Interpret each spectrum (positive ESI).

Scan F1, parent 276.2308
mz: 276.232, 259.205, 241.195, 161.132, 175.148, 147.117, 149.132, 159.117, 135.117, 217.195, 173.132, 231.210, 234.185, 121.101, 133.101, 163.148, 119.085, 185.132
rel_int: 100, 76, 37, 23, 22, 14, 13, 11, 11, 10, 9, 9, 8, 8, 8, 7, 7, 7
assignment: C18H30NO+ (precursor), C18H27O+, C18H25+, C12H17+, C13H19+, C11H15+, C11H17+, C12H15+, C10H15+, C16H25+, C13H17+, C17H27+, C15H24NO+, C9H13+, C10H13+, C12H19+, C9H11+, -
Assignment: Tentatively the lipid FA 18:4 amide (C18H29NO, [M+H]+). Estimated probability 0.53. Retention 392 s.

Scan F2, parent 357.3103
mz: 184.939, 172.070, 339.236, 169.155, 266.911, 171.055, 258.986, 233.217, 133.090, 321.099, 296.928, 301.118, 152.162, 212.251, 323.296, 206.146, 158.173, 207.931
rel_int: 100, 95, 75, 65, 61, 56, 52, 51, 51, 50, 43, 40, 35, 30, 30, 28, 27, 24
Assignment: Ion formula probably C20H41N2O3+. A better scan would help confirm this. Some main peaks are unassigned, so the spectrum may be mixed. Retention 406 s.

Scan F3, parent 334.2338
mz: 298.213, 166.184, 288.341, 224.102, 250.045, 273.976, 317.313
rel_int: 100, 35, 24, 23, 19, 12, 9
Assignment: Ion formula probably C18H33NNaO3+. Another ion of the same compound would help confirm this. Retention 407 s.

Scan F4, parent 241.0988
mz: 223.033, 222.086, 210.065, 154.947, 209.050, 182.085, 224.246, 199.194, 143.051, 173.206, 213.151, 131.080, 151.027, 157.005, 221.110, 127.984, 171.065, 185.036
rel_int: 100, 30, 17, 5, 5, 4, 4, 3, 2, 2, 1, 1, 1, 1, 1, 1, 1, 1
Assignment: Probably not a sample metabolite as such: iron adduct ion, FeC10H21N2O+. A better scan would help confirm this. Estimated probability 0.88. Retention 415 s.

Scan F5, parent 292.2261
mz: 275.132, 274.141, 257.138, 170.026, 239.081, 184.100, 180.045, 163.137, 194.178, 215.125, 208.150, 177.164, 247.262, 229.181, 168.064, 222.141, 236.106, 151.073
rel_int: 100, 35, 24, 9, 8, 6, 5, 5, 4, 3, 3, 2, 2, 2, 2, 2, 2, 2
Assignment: Ion formula probably C18H30NO2+. A better scan would help confirm this. Some main peaks are unassigned, so the spectrum may be mixed. Retention 416 s.

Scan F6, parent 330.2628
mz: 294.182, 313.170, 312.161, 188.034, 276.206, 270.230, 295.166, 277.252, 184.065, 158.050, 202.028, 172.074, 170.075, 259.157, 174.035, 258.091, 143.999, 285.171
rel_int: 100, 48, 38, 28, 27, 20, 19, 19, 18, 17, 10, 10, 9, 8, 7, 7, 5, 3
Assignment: Ion formula probably C18H36NO4+. Some main peaks are unassigned, so the spectrum may be mixed. Retention 419 s.

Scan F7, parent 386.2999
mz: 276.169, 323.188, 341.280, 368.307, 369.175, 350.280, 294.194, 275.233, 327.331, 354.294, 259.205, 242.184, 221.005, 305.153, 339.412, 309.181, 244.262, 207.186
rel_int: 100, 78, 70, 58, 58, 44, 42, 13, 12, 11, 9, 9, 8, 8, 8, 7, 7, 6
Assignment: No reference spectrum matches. No formula scored well. Precursor loses 2 H2O to 350.280, CH3NO to 341.280. Retention 420 s.

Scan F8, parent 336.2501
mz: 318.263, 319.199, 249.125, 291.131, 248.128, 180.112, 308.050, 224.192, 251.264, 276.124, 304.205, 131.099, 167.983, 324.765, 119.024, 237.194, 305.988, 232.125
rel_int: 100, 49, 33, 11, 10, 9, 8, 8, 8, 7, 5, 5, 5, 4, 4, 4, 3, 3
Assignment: Ion formula probably C18H35NNaO3+. Retention 422 s.

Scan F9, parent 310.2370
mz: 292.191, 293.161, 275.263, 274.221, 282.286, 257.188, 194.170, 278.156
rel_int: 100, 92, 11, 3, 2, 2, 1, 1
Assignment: The ion is C18H32NO3+. A better scan would help confirm this. Some main peaks are unassigned, so the spectrum may be mixed. Retention 424 s.

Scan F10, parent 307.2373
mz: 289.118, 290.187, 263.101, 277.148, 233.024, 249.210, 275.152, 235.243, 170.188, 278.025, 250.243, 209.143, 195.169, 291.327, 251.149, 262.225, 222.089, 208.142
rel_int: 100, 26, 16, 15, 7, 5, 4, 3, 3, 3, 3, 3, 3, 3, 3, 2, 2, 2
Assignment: Ion formula probably C18H31N2O2+. A better scan would help confirm this. Some main peaks are unassigned, so the spectrum may be mixed. Retention 426 s.

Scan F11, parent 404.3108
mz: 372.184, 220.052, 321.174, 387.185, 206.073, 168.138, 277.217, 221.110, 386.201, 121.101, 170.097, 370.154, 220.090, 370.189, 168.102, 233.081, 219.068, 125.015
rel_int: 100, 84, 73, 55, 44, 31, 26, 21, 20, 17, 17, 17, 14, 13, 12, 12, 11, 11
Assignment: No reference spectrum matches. No formula scored well. Small ions: 170.097 C12H12N+, 121.101 C9H13+. Retention 426 s.

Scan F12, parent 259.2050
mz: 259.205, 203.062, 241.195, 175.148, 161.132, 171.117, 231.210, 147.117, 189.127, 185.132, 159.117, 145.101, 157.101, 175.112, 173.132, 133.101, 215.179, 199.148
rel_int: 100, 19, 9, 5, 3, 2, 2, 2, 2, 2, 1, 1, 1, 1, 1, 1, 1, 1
assignment: C18H27O+ (precursor), -, C18H25+, C13H19+, C12H17+, C13H15+, C17H27+, C11H15+, C13H17O+, C14H17+, C12H15+, C11H13+, C12H13+, C12H15O+, C13H17+, C10H13+, C16H23+, C15H19+
Assignment: Ion formula probably C18H27O+. Estimated probability 0.80. Retention 428 s.

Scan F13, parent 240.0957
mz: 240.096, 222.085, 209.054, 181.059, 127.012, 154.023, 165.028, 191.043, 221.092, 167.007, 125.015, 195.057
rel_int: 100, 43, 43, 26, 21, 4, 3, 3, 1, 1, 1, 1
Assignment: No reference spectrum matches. No formula scored well. Precursor loses H2O to 222.085, CH5N to 209.054. Retention 430 s.

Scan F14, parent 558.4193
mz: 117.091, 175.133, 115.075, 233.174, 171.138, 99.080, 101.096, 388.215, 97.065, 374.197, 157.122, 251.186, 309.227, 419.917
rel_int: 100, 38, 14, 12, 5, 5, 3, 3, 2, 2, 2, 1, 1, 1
assignment: C6H13O2+, C9H19O3+, C6H11O2+, C12H25O4+, C10H19O2+, C6H11O+, -, -, -, -, -, -, -, -
Assignment: Tentatively PPG (9), CC(O)COC(C)COC(C)COC(C)COC(C)COC(C)COC(C)COC(C)COC(C)CO (C27H56O10, [M+NH4]+). Class: Organooxygen compounds. Estimated probability 0.67. Retention 443 s.
Possible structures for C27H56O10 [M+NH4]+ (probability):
PPG (9), CC(O)COC(C)COC(C)COC(C)COC(C)COC(C)COC(C)COC(C)COC(C)CO: 0.67
not listed: 0.33

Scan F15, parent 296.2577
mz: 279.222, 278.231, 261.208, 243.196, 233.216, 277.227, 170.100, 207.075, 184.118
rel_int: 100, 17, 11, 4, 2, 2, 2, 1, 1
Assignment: The ion is C18H34NO2+. A better scan would help confirm this. Retention 447 s.

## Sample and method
Organism: Mus musculus
MS platform: LTQ Orbitrap Velos
Run details: time: 4 days; treatment: mock (PBS); strain: C57BL/6J; method: LC-MS/MS lipidomics, positive mode, C18 150 mm; material: brain cortex; extract: MPLEx chloroform/methanol, lipid phase
Data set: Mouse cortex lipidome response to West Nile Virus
Tags: omics, lipidomics, WNV
